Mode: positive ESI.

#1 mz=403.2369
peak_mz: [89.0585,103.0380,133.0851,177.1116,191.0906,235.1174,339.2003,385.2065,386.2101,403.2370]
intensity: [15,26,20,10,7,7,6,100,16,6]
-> Likely magnesium adduct ion: MgC14H36N4O6Na+. tR 2.7 min.

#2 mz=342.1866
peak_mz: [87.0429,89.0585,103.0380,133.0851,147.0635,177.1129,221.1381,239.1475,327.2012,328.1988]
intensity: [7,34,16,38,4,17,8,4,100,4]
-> Likely magnesium adduct ion: MgC18H28N3S+. tR 2.6 min.

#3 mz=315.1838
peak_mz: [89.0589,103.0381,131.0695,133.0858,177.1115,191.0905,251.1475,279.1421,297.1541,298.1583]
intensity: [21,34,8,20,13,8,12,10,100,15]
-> Likely magnesium adduct ion: MgC15H31O3S+. tR 2.4 min.

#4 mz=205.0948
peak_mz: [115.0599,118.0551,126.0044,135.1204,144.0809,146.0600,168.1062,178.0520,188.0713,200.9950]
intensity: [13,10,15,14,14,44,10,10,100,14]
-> No confident match or formula. tR 2.0 min.

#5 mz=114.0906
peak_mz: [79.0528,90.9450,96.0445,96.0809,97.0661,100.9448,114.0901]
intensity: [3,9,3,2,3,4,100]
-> C6H12NO+; most likely C6H11NO as [M+H]+. No structure assigned. tR 2.0 min.

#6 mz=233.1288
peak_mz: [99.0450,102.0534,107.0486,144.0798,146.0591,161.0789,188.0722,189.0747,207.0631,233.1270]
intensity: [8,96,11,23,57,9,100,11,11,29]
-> Ion formula C13H17N2O2+; adduct and structure open. A better scan would help confirm this. tR 2.2 min.

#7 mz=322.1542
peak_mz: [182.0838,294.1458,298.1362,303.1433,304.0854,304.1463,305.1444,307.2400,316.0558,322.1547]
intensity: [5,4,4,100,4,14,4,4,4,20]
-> Tentative composition C19H20N3O2+. A better scan would help confirm this. tR 2.3 min.

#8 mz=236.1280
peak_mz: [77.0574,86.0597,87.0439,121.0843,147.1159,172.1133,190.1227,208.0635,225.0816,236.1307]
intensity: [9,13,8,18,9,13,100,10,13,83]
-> Losses from the precursor: CH2O2 to 190.1227. Candidate ion formulas, none certain: C13H18NO3+, score 0.73. Top candidate: [M+H]+ of C13H17NO3. If C13H18NO3+: fragments: 190.1227 C12H16NO+, 147.1159 C11H15+, 87.0439 C4H7O2+, 86.0597 C4H8NO+. tR 2.1 min.

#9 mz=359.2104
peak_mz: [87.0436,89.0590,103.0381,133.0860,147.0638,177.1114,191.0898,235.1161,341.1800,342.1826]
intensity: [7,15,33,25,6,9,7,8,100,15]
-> Likely magnesium adduct ion: MgC17H35O4S+. tR 2.5 min.

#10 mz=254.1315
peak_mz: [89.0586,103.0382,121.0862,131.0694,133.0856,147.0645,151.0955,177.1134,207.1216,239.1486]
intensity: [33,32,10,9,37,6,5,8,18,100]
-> No confident match or formula. tR 2.2 min.

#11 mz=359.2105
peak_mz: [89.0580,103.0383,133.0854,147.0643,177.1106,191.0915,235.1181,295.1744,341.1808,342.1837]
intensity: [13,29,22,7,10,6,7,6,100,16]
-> Likely magnesium adduct ion: MgC17H35O4S+. tR 2.6 min.

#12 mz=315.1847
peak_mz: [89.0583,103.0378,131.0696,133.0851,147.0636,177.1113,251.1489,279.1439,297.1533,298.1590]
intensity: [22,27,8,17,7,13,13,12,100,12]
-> Likely magnesium adduct ion: MgC15H31O3S+. tR 2.4 min.

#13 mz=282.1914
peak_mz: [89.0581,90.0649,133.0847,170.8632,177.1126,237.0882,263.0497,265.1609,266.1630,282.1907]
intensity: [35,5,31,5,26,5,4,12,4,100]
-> Tentative composition C12H28NO6+. A better scan would help confirm this. tR 2.6 min.

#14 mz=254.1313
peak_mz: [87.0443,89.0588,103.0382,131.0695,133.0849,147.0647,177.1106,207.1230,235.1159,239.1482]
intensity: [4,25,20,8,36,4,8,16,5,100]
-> Not annotated. tR 2.2 min.

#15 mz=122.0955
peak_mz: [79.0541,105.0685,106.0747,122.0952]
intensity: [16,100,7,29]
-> Tentative composition C8H12N+. A better scan would help confirm this. tR 1.4 min.

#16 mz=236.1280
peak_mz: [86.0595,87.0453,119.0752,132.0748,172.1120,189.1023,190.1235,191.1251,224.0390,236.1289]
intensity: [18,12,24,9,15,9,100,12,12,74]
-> [M+H]+ of C13H17NO3; best candidate, uncertain: 4-hydroxy-1-(2-phenylethyl)pyrrolidine-2-carboxylic acid, O=C(O)C1CC(O)CN1CCc1ccccc1. tR 2.1 min.
Chance of each structure for C13H17NO3 [M+H]+: 4-hydroxy-1-(2-phenylethyl)pyrrolidine-2-carboxylic acid, O=C(O)C1CC(O)CN1CCc1ccccc1: 0.52; not listed: 0.48
Peak formulas, by exact mass: m/z 236.1289 precursor; m/z 190.1235 C12H16NO+ (CH2O2 lost); m/z 172.1120 C12H14N+ (CH2O2 + H2O lost); m/z 86.0595 C4H8NO+ (C9H10O2 lost)

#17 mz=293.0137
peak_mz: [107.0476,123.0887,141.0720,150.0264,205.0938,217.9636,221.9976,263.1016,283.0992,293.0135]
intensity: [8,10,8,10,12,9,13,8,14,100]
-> Tentative composition C9H10N4NaO2S2+. This ion alone may not settle the call. tR 2.7 min.

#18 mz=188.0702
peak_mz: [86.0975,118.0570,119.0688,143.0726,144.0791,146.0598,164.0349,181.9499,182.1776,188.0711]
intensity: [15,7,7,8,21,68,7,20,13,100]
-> Ion formula C11H10NO2+; adduct and structure open. tR 2.0 min.

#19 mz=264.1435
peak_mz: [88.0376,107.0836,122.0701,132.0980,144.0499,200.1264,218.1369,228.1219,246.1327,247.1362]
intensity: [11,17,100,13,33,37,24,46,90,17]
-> Ion formula C11H22NO6+; adduct and structure open. A better scan would help confirm this. tR 0.6 min.

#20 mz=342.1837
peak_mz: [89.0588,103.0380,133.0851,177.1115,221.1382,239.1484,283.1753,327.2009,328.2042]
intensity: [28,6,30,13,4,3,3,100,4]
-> Likely magnesium adduct ion: MgC18H28N3S+. tR 2.5 min.

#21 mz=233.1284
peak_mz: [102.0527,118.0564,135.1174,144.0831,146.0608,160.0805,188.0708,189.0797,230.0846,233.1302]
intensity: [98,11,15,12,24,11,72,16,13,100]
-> Losses from the precursor: C2H7N to 188.0708. By mass alone: 135.1174 C10H15+. tR 2.2 min.

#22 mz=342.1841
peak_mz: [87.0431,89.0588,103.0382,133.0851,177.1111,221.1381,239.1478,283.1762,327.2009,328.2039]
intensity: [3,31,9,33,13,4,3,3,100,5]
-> Likely magnesium adduct ion: MgC18H28N3S+. tR 2.5 min.

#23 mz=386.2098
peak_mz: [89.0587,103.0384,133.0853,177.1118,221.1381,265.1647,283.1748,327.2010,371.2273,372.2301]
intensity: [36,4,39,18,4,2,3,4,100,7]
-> Likely magnesium adduct ion: MgC13H34N2O9+. tR 2.6 min.

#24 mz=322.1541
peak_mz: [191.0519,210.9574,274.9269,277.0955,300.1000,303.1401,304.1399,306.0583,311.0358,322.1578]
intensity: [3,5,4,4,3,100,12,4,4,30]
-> Tentative composition C19H20N3O2+. A better scan would help confirm this. tR 2.3 min.

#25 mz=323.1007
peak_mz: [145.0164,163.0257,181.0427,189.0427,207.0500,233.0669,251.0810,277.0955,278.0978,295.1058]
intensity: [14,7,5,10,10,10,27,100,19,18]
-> Tentative composition C18H15N2O4+. A better scan would help confirm this. tR 2.2 min.
Peak formulas, by exact mass: m/z 295.1058 C17H15N2O3+ (CO lost); m/z 277.0955 C17H13N2O2+ (CH2O2 lost); m/z 251.0810 C15H11N2O2+ (C3H4O2 lost)

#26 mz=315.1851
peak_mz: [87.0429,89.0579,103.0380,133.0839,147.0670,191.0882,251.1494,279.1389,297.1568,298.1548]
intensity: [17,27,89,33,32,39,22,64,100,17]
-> By mass alone: 103.0380 C4H7O3+, 87.0429 C4H7O2+. tR 2.3 min.

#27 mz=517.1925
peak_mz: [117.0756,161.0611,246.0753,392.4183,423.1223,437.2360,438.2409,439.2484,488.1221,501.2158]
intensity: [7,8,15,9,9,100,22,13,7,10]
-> Tentative composition C18H38NaO13S+. This ion alone may not settle the call. tR 2.6 min.
Peak formulas, by exact mass: m/z 437.2360 C18H38NaO10+ (SO3 lost)

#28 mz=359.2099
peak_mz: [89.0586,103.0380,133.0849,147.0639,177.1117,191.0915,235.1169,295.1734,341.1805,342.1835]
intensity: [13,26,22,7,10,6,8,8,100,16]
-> Likely magnesium adduct ion: MgC17H35O4S+. tR 2.5 min.

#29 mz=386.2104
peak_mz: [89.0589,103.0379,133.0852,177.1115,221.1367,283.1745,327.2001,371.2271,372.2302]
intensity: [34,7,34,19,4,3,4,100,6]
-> Likely magnesium adduct ion: MgC13H34N2O9+. A better scan would help confirm this. tR 2.7 min.

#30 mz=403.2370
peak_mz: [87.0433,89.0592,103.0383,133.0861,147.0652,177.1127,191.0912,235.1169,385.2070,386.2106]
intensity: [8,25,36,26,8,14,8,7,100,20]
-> Likely magnesium adduct ion: MgC14H36N4O6Na+. tR 2.6 min.

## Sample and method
Sample origin: Homo sapiens
Mass spectrometer: maXis
Study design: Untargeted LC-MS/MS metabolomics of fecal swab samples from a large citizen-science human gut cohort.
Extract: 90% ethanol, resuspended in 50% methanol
Material: feces
Project: AmericanGut3K dataset
